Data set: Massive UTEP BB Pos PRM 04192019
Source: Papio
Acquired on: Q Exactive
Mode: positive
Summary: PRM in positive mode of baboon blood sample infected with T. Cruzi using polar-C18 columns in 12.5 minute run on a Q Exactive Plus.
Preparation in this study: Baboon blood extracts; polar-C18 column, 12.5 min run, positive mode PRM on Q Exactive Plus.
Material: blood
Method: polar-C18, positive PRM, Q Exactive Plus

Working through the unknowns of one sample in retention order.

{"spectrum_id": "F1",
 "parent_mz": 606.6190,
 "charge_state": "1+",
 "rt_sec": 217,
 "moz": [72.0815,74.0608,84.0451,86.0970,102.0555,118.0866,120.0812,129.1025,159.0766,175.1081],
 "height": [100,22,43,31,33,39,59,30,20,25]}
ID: Tentative formulas, best first: C40H80NO2+, score 0.74. If C40H80NO2+: main product ions: 120.0812 C8H10N+, 118.0866 C5H12NO2+, 102.0555 C4H8NO2+, 86.0970 C5H12N+, 84.0451 C4H6NO+, 74.0608 C3H8NO+, 72.0815 C4H10N+.

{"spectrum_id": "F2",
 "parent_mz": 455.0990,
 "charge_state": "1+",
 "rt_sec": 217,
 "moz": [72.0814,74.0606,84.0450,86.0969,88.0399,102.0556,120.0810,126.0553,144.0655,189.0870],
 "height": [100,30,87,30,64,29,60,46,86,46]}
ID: Small ions: 120.0810 C8H10N+, 102.0556 C4H8NO2+, 88.0399 C3H6NO2+, 86.0969 C5H12N+, 84.0450 C4H6NO+, 74.0606 C3H8NO+, 72.0814 C4H10N+. Commonly read as 120.0810 (phenylalanine immonium), 86.0969 (leucine or isoleucine immonium), 84.0450 (glutamate or glutamine fragment), though other structures fit.

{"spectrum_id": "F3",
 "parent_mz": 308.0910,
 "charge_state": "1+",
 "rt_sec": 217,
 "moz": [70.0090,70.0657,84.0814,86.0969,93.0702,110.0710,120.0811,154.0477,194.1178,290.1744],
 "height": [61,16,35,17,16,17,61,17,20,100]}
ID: Small ions: 120.0811 C8H10N+, 93.0702 C7H9+, 86.0969 C5H12N+, 84.0814 C5H10N+, 70.0657 C4H8N+. Commonly read as 120.0811 (phenylalanine immonium), 86.0969 (leucine or isoleucine immonium), 84.0814 (lysine or pipecolate immonium), though other structures fit.

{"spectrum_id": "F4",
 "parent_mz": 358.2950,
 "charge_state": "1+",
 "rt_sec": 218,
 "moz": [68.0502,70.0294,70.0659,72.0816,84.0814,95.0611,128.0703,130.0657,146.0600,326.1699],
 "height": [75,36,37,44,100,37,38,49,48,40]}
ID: Tentative composition C20H40NO4+.
Fragment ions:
  130.0657 C9H8N+
  128.0703 C6H10NO2+
  84.0814 C5H10N+
  72.0816 C4H10N+
  70.0659 C4H8N+
  70.0294 C3H4NO+
  68.0502 C4H6N+

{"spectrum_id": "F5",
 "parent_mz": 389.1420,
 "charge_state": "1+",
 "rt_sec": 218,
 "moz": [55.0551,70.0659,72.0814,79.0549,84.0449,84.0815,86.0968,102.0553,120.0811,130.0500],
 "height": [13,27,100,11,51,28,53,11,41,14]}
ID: Small ions: 130.0500 C5H8NO3+, 120.0811 C8H10N+, 102.0553 C4H8NO2+, 86.0968 C5H12N+, 84.0815 C5H10N+, 84.0449 C4H6NO+, 79.0549 C6H7+, 72.0814 C4H10N+, 70.0659 C4H8N+, 55.0551 C4H7+. Commonly read as 120.0811 (phenylalanine immonium), 86.0968 (leucine or isoleucine immonium), 84.0815 (lysine or pipecolate immonium), though other structures fit.

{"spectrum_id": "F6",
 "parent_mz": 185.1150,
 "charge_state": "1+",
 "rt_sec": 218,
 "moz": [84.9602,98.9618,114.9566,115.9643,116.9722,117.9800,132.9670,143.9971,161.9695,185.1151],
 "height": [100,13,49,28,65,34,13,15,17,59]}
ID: Reads as inorganic or metal-containing ion. This scan alone may not settle the call.

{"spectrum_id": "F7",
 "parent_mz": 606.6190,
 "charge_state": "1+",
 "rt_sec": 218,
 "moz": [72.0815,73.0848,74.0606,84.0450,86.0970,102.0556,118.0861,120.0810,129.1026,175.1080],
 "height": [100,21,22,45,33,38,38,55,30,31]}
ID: Tentative formulas, best first: C40H80NO2+, score 0.63. If C40H80NO2+: fragment formulas: 120.0810 C8H10N+, 118.0861 C5H12NO2+, 102.0556 C4H8NO2+, 86.0970 C5H12N+, 84.0450 C4H6NO+, 74.0606 C3H8NO+, 72.0815 C4H10N+.

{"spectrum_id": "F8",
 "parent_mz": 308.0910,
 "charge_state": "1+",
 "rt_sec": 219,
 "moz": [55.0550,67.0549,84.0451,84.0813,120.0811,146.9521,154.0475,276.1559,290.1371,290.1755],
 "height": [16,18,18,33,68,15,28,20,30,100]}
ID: Small ions: 120.0811 C8H10N+, 84.0813 C5H10N+, 84.0451 C4H6NO+, 67.0549 C5H7+, 55.0550 C4H7+. Commonly read as 120.0811 (phenylalanine immonium), 84.0813 (lysine or pipecolate immonium), 84.0451 (glutamate or glutamine fragment), though other structures fit.

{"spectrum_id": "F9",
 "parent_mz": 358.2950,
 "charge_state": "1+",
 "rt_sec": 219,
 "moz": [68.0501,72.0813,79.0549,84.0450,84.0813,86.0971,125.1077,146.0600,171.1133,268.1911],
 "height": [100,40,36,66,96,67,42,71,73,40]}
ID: Tentative composition C20H40NO4+. This scan alone may not settle the call.
Fragment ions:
  86.0971 C5H12N+
  84.0813 C5H10N+
  84.0450 C4H6NO+
  79.0549 C6H7+
  72.0813 C4H10N+
  68.0501 C4H6N+

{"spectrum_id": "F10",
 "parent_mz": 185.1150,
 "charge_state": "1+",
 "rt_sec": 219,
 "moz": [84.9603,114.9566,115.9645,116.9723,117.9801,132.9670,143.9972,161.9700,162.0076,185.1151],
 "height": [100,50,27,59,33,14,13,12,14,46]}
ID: Reads as inorganic or metal-containing ion. This scan alone may not settle the call.

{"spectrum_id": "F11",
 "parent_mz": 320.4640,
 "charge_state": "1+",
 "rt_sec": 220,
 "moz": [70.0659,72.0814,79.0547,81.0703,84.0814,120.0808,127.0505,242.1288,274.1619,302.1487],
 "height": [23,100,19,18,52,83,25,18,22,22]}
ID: Small ions: 84.0814 C5H10N+, 81.0703 C6H9+, 79.0547 C6H7+, 72.0814 C4H10N+, 70.0659 C4H8N+. Commonly read as 84.0814 (lysine or pipecolate immonium), 70.0659 (proline immonium), though other structures fit.

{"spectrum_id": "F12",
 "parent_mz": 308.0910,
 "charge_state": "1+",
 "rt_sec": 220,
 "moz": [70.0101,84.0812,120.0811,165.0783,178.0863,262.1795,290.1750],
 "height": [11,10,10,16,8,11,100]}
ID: Small ions: 120.0811 C8H10N+, 84.0812 C5H10N+.

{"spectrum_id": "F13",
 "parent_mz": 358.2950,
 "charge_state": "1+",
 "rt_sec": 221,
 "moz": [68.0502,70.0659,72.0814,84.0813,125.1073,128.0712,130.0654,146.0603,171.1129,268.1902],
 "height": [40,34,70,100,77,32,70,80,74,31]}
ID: Tentative composition C20H40NO4+. This scan alone may not settle the call.
Fragment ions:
  130.0654 C9H8N+
  128.0712 C6H10NO2+
  84.0813 C5H10N+
  72.0814 C4H10N+
  70.0659 C4H8N+
  68.0502 C4H6N+

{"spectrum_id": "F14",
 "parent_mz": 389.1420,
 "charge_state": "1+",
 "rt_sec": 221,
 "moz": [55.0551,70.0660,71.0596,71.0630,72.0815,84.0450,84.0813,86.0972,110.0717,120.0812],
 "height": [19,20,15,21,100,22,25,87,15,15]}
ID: Small ions: 120.0812 C8H10N+, 86.0972 C5H12N+, 84.0813 C5H10N+, 84.0450 C4H6NO+, 72.0815 C4H10N+, 71.0596 C3H7N2+, 70.0660 C4H8N+, 55.0551 C4H7+. Commonly read as 120.0812 (phenylalanine immonium), 86.0972 (leucine or isoleucine immonium), 84.0813 (lysine or pipecolate immonium), though other structures fit.

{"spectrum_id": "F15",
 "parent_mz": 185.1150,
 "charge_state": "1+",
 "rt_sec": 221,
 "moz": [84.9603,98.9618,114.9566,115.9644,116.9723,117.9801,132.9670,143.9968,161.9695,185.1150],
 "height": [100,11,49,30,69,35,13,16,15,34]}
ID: Reads as inorganic or metal-containing ion. This scan alone may not settle the call.

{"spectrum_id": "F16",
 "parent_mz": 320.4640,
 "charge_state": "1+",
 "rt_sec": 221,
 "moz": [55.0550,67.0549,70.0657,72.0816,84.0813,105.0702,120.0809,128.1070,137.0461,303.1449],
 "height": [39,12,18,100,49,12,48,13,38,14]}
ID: Small ions: 120.0809 C8H10N+, 105.0702 C8H9+, 84.0813 C5H10N+, 72.0816 C4H10N+, 70.0657 C4H8N+, 67.0549 C5H7+, 55.0550 C4H7+. Commonly read as 120.0809 (phenylalanine immonium), 84.0813 (lysine or pipecolate immonium), 70.0657 (proline immonium), though other structures fit.

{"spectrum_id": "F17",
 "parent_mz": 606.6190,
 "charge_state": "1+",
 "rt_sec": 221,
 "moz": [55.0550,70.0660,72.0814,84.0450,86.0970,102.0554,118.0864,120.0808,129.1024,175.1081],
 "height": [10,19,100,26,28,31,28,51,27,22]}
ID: Tentative formulas, best first: C40H80NO2+, score 0.72. If C40H80NO2+: peaks explained: 120.0808 C8H10N+, 118.0864 C5H12NO2+, 102.0554 C4H8NO2+, 86.0970 C5H12N+, 84.0450 C4H6NO+, 72.0814 C4H10N+, 70.0660 C4H8N+, 55.0550 C4H7+.

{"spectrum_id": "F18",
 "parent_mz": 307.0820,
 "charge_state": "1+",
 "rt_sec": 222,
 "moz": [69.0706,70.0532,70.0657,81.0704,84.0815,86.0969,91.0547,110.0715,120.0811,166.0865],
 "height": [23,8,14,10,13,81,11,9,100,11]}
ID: Tentative composition C16H11N4O3+. This spectrum alone may not be enough to confirm it.

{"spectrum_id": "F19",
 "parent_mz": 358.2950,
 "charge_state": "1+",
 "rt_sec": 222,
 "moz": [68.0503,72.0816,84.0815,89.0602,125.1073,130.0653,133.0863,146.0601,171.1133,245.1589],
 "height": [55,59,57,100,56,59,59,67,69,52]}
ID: Tentative composition C20H40NO4+. This scan alone may not settle the call.
Fragment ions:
  130.0653 C9H8N+
  84.0815 C5H10N+
  72.0816 C4H10N+
  68.0503 C4H6N+

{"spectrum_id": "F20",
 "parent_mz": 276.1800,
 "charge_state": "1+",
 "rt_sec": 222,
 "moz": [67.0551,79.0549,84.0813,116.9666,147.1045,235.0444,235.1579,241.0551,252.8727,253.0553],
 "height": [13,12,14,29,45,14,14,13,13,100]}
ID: Small ions: 84.0813 C5H10N+, 79.0549 C6H7+, 67.0551 C5H7+.

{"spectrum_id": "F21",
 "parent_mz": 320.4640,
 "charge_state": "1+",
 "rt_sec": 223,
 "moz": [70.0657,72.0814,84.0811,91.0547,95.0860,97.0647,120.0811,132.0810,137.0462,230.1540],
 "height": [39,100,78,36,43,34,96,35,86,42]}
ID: Small ions: 120.0811 C8H10N+, 95.0860 C7H11+, 91.0547 C7H7+, 84.0811 C5H10N+, 72.0814 C4H10N+, 70.0657 C4H8N+. Commonly read as 120.0811 (phenylalanine immonium), 91.0547 (benzyl or tropylium), 84.0811 (lysine or pipecolate immonium), though other structures fit.

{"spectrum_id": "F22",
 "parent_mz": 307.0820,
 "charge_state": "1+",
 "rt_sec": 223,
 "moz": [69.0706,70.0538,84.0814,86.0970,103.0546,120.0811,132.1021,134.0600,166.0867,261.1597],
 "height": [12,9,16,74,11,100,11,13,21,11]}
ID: Tentative composition C16H11N4O3+. This spectrum alone may not be enough to confirm it.

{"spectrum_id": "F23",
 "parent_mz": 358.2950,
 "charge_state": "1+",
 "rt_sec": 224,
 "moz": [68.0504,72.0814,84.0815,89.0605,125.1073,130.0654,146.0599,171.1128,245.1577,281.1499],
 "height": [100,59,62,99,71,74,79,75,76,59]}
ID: Tentative composition C20H40NO4+.
Fragment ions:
  130.0654 C9H8N+
  84.0815 C5H10N+
  72.0814 C4H10N+
  68.0504 C4H6N+

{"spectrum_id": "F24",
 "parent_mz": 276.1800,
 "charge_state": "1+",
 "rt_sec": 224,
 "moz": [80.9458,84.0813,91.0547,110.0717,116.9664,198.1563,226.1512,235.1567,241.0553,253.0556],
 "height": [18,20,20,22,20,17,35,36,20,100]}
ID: Small ions: 91.0547 C7H7+, 84.0813 C5H10N+. Commonly read as 91.0547 (benzyl or tropylium), 84.0813 (lysine or pipecolate immonium), though other structures fit.

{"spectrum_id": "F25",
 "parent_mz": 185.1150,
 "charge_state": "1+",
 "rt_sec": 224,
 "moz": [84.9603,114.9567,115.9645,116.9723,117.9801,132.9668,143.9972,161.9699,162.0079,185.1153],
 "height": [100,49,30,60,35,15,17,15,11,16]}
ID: Reads as inorganic or metal-containing ion. This scan alone may not settle the call.

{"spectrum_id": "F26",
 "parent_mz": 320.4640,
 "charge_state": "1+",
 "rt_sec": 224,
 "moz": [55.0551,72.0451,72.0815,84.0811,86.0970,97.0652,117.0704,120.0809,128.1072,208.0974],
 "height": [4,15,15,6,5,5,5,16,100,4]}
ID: Small ions: 120.0809 C8H10N+, 117.0704 C9H9+, 84.0811 C5H10N+, 72.0815 C4H10N+, 72.0451 C3H6NO+. Commonly read as 120.0809 (phenylalanine immonium), though other structures fit.

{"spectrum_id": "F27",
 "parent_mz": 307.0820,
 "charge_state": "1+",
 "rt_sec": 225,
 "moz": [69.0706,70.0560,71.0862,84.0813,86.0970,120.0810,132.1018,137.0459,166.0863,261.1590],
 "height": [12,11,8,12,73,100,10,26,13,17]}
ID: Tentative composition C16H11N4O3+. This spectrum alone may not be enough to confirm it.

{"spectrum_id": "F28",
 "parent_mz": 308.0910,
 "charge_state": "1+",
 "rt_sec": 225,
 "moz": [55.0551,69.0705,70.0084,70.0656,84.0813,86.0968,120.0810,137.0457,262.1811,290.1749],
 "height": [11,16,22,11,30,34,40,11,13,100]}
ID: Small ions: 120.0810 C8H10N+, 86.0968 C5H12N+, 84.0813 C5H10N+, 70.0656 C4H8N+, 69.0705 C5H9+, 55.0551 C4H7+. Commonly read as 120.0810 (phenylalanine immonium), 86.0968 (leucine or isoleucine immonium), 84.0813 (lysine or pipecolate immonium), though other structures fit.

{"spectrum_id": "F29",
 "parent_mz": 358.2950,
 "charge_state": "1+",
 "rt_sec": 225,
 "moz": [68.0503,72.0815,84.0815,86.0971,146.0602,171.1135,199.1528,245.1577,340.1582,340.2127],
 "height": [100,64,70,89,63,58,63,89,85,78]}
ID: Tentative composition C20H40NO4+. This scan alone may not settle the call.
Fragment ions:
  86.0971 C5H12N+
  84.0815 C5H10N+
  72.0815 C4H10N+
  68.0503 C4H6N+

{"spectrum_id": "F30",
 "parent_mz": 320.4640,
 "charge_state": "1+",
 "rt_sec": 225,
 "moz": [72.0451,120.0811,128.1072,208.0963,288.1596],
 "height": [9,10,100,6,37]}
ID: Small ions: 120.0811 C8H10N+, 72.0451 C3H6NO+.

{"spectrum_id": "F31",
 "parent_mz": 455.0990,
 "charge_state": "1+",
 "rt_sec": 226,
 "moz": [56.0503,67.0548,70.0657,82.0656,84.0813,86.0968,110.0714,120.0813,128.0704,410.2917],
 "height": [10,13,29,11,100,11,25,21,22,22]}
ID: Small ions: 120.0813 C8H10N+, 86.0968 C5H12N+, 84.0813 C5H10N+, 82.0656 C5H8N+, 70.0657 C4H8N+, 67.0548 C5H7+, 56.0503 C3H6N+. Commonly read as 120.0813 (phenylalanine immonium), 84.0813 (lysine or pipecolate immonium), 70.0657 (proline immonium), though other structures fit.

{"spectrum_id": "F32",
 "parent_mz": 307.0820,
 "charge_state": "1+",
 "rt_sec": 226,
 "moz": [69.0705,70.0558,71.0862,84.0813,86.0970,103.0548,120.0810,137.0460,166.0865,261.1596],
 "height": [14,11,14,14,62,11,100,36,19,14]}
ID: Tentative composition C16H11N4O3+. This spectrum alone may not be enough to confirm it.

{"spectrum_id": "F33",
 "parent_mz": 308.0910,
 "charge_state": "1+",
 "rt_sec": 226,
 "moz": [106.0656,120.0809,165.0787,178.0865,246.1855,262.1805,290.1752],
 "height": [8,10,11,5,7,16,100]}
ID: Small ions: 120.0809 C8H10N+, 106.0656 C7H8N+.

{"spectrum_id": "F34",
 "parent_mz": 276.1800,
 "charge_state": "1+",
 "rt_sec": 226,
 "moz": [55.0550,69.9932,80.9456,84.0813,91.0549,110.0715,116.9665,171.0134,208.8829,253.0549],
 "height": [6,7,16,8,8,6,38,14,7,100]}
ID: Small ions: 91.0549 C7H7+, 84.0813 C5H10N+, 55.0550 C4H7+.
